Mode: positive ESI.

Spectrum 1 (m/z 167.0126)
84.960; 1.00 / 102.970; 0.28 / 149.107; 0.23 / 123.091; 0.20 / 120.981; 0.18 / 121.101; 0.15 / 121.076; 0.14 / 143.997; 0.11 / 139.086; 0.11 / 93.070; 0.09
Likely calcium adduct ion: CaC5H7N2O2+. A better scan would help confirm this. RT = 1.8 min

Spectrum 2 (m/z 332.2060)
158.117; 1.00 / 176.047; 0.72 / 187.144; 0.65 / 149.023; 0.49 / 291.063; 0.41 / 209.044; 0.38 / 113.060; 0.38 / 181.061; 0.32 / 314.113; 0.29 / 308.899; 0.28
Likely metal adduct ion. RT = 1.8 min

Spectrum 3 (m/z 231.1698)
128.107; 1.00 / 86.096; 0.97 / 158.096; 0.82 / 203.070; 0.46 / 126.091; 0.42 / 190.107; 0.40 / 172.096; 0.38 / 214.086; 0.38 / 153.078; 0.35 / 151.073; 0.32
Tentative composition C11H23N2O3+. RT = 1.8 min.
Annotated peaks: 86.096 = C5H12N+; 126.091 = C7H12NO+; 128.107 = C7H14NO+; 153.078 = C8H11NO2+•; 172.096 = C8H14NO3+ loss of C3H9N

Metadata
Species: Alternaria
Instrument: Q Exactive
Study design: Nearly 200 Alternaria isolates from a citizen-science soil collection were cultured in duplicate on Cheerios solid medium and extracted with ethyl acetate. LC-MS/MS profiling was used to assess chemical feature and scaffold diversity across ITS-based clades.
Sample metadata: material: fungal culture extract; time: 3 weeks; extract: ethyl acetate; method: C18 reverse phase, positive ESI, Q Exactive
Study: Chemical and Genetic Fungal Diversity
MassIVE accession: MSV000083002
